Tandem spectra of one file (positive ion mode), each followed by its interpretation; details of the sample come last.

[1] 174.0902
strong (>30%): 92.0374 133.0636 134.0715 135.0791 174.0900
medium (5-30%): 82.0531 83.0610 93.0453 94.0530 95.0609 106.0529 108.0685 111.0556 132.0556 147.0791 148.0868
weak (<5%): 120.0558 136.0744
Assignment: Small ions: 134.0715 C7H8N3+, 132.0556 C7H6N3+, 120.0558 C6H6N3+. Formula: undetermined. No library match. tR 387 s.

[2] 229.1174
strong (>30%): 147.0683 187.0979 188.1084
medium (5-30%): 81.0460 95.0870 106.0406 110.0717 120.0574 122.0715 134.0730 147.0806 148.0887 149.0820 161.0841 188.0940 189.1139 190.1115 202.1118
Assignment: Small ions: 122.0715 C6H8N3+, 110.0717 C5H8N3+, 106.0406 C5H4N3+. Formula: undetermined. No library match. tR 390 s.

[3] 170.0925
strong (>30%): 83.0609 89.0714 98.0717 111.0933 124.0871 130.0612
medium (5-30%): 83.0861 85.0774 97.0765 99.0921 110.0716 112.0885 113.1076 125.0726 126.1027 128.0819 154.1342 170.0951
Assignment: Ion C7H12N3O2+, likely [M+H]+ of C7H11N3O2; structure open. (p = 0.82). tR 390 s.
Peak assignments: 170.0951: C7H12N3O2+ (precursor); 130.0612: C4H8N3O2+ loss of C3H4; 128.0819: C5H10N3O+ loss of C2H2O; 126.1027: C6H12N3+ loss of CO2; 124.0871: C6H10N3+ loss of CH2O2; 110.0716: C5H8N3+ loss of C2H4O2; 99.0921: C5H11N2+ loss of C2HNO2; 98.0717: C4H8N3+ loss of C3H4O2; 97.0765: C5H9N2+ loss of C2H3NO2; 89.0714: C3H9N2O+ loss of C4H3NO; 83.0861: C6H11+ loss of CHN3O2; 83.0609: C4H7N2+ loss of C3H5NO2

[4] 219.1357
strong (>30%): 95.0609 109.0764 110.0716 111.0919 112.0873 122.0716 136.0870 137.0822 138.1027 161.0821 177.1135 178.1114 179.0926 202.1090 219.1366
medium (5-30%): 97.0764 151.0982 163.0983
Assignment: The ion is C10H15N6+. (p = 0.97). tR 391 s.
Peak assignments: 219.1366: C10H15N6+ (precursor); 202.1090: C10H12N5+ loss of NH3; 163.0983: C8H11N4+ loss of C2H4N2; 161.0821: C8H9N4+ loss of C2H6N2; 151.0982: C7H11N4+ loss of C3H4N2; 138.1027: C7H12N3+ loss of C3H3N3; 137.0822: C6H9N4+ loss of C4H6N2; 136.0870: C7H10N3+ loss of C3H5N3; 122.0716: C6H8N3+ loss of C4H7N3; 112.0873: C5H10N3+; 111.0919: C6H11N2+; 110.0716: C5H8N3+; 109.0764: C6H9N2+; 97.0764: C5H9N2+; 95.0609: C5H7N2+

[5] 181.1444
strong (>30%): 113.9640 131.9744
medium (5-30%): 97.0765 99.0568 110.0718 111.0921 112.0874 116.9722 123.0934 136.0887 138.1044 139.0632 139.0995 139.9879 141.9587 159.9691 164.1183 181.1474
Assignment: Best ion formula, uncertain: C9H17N4+. The call may need more than this one scan. Some main peaks are unassigned, so the spectrum may be mixed. tR 392 s.

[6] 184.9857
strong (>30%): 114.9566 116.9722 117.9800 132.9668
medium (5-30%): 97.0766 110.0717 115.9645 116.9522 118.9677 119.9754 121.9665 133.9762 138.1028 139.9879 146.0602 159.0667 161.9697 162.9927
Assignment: Reads as inorganic or metal-containing ion. (p = 0.80). tR 392 s.

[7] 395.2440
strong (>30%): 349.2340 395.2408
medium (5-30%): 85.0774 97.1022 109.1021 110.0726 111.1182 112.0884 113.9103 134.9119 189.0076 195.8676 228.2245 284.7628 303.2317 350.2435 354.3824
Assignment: Small ions: 109.1021 C8H13+, 97.1022 C7H13+. Formula: undetermined. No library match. tR 393 s.

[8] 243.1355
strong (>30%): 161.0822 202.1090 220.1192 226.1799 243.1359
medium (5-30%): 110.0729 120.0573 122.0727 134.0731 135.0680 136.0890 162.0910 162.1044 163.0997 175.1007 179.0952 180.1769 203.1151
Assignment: The ion is C12H15N6+. Another ion of the same compound would help confirm this. tR 395 s.

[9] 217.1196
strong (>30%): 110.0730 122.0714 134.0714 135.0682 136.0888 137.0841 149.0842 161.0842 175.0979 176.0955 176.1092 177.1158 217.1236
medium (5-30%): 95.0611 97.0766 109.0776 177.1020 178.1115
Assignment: Small ions: 134.0714 C7H8N3+, 122.0714 C6H8N3+, 97.0766 C5H9N2+, 95.0611 C5H7N2+. Formula: undetermined. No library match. tR 395 s.

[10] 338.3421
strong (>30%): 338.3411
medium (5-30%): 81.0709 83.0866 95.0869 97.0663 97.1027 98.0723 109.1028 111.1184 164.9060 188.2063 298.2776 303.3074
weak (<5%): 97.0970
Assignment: The ion is C22H44NO+. tR 396 s.

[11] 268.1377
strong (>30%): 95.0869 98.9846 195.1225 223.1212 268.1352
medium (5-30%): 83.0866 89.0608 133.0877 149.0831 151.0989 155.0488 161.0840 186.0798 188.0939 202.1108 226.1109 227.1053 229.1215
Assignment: Best ion formula, uncertain: C10H22NO7+. The call may need more than this one scan. Some main peaks are unassigned, so the spectrum may be mixed. tR 397 s.

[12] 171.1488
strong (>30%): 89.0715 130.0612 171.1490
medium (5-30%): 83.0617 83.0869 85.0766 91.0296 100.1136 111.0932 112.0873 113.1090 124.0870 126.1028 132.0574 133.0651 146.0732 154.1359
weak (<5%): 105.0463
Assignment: Best ion formula, uncertain: C9H19N2O+. The call may need more than this one scan. Some main peaks are unassigned, so the spectrum may be mixed. tR 401 s.

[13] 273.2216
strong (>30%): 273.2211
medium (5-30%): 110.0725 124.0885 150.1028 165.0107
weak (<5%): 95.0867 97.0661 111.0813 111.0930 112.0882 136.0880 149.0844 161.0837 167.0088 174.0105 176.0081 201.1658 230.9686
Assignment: Best ion formula, uncertain: C19H29O+. This scan alone may not settle the call. tR 401 s.

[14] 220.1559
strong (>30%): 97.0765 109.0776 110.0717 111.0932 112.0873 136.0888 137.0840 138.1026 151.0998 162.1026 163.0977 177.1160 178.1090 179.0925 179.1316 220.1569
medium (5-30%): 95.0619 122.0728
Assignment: Neutral losses: C3H6 to 178.1090. Small ions: 162.1026 C9H12N3+, 138.1026 C7H12N3+, 112.0873 C5H10N3+, 110.0717 C5H8N3+, 97.0765 C5H9N2+. Formula: undetermined. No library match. tR 402 s.

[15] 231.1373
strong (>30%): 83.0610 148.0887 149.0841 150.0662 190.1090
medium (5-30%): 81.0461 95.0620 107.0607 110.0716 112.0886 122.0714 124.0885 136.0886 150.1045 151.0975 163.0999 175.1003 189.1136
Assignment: Small ions: 122.0714 C6H8N3+, 110.0716 C5H8N3+, 83.0610 C4H7N2+. Formula: undetermined. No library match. tR 404 s.

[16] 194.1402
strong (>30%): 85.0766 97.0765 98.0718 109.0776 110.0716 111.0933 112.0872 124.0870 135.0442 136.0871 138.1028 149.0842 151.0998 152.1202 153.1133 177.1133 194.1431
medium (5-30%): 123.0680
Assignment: Neutral losses: NH3 to 177.1133, C2H7N to 149.0842. Small ions: 138.1028 C7H12N3+, 136.0871 C7H10N3+, 124.0870 C6H10N3+, 112.0872 C5H10N3+, 110.0716 C5H8N3+, 98.0718 C4H8N3+, 97.0765 C5H9N2+, 85.0766 C4H9N2+. Formula: undetermined. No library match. tR 405 s.

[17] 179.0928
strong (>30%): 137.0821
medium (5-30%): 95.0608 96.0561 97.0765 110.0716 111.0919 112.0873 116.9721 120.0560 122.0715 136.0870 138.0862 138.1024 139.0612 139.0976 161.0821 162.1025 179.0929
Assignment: Ion C8H11N4O+, likely [M+H]+ of C8H10N4O; structure open. (p = 0.83). tR 408 s.
Peak assignments: 179.0929: C8H11N4O+ (precursor); 161.0821: C8H9N4+ loss of H2O; 139.0612: C5H7N4O+ loss of C3H4; 137.0821: C6H9N4+ loss of C2H2O; 136.0870: C7H10N3+ loss of HNCO; 122.0715: C6H8N3+ loss of C2H3NO; 120.0560: C6H6N3+ loss of C2H5NO; 112.0873: C5H10N3+ loss of C3HNO; 111.0919: C6H11N2+ loss of C2N2O; 110.0716: C5H8N3+ loss of C3H3NO; 97.0765: C5H9N2+ loss of C3H2N2O; 96.0561: C4H6N3+ loss of C4H5NO; 95.0608: C5H7N2+ loss of C3H4N2O

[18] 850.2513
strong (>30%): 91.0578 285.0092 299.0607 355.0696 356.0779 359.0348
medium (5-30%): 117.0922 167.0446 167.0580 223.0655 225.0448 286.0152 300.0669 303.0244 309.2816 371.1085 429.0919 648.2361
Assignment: Reads as siloxane background ion. (p = 0.95). tR 410 s.

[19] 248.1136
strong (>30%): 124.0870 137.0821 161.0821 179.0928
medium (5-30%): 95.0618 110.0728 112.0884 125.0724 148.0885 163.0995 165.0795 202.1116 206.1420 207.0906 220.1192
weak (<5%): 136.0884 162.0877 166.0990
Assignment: Best ion formula, uncertain: C11H14N5O2+. (p = 0.61). tR 410 s.
Peak assignments: 220.1192: C10H14N5O+ loss of CO; 179.0928: C8H11N4O+ loss of C3H3NO; 166.0990: C8H12N3O+ loss of C3H2N2O; 165.0795: C9H11NO2+•; 161.0821: C8H9N4+ loss of C3H5NO2; 137.0821: C6H9N4+; 125.0724: C6H9N2O+; 124.0870: C6H10N3+

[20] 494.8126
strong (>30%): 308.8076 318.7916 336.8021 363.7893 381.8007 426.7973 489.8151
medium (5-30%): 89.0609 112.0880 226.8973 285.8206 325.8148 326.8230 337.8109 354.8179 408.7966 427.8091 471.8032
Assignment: Reads as inorganic or metal-containing ion. (p = 0.80). tR 412 s.

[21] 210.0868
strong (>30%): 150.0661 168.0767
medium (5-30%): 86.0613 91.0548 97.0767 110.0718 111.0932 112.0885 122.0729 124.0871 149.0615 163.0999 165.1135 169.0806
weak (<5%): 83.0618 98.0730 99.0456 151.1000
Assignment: Best ion formula, uncertain: C9H12N3O3+. (p = 0.85). tR 413 s.
Peak assignments: 168.0767: C7H10N3O2+ loss of C2H2O; 150.0661: C7H8N3O+ loss of C2H4O2; 124.0871: C6H10N3+ loss of C3H2O3; 110.0718: C5H8N3+; 97.0767: C5H9N2+; 91.0548: C7H7+; 86.0613: C4H8NO+

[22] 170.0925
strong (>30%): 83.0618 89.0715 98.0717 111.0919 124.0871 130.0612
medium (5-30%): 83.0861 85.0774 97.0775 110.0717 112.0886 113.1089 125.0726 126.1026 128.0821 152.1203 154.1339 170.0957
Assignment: Ion C7H12N3O2+, likely [M+H]+ of C7H11N3O2; structure open. (p = 0.82). tR 414 s.
Peak assignments: 130.0612: C4H8N3O2+ loss of C3H4; 128.0821: C5H10N3O+ loss of C2H2O; 126.1026: C6H12N3+ loss of CO2; 124.0871: C6H10N3+ loss of CH2O2; 111.0919: C6H11N2+ loss of CHNO2; 110.0717: C5H8N3+ loss of C2H4O2; 98.0717: C4H8N3+ loss of C3H4O2; 89.0715: C3H9N2O+ loss of C4H3NO; 83.0861: C6H11+ loss of CHN3O2

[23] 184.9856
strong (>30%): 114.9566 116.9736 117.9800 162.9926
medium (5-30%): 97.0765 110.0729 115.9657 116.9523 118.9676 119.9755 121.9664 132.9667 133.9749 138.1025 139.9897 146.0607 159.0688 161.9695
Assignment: Reads as inorganic or metal-containing ion. (p = 0.80). tR 415 s.

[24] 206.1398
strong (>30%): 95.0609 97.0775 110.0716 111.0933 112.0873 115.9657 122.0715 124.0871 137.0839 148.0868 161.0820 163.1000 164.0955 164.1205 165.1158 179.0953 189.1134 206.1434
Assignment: Neutral losses: NH3 to 189.1134, C2H7N to 161.0820. Small ions: 148.0868 C8H10N3+, 124.0871 C6H10N3+, 122.0715 C6H8N3+, 112.0873 C5H10N3+, 110.0716 C5H8N3+, 95.0609 C5H7N2+. Formula: undetermined. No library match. tR 415 s.

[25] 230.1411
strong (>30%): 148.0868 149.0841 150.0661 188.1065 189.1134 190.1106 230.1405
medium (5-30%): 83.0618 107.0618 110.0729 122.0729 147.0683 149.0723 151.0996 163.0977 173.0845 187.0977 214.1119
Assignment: Best ion formula, uncertain: C12H16N5+. Another ion of the same compound would help confirm this. tR 420 s.

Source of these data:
Mass spectrometer: Q Exactive
Study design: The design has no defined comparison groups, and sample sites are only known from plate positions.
Sample: method: Q Exactive, data-dependent MS/MS; run type: blank
Project: Wide MS Course Human Habitat Group 1
Repository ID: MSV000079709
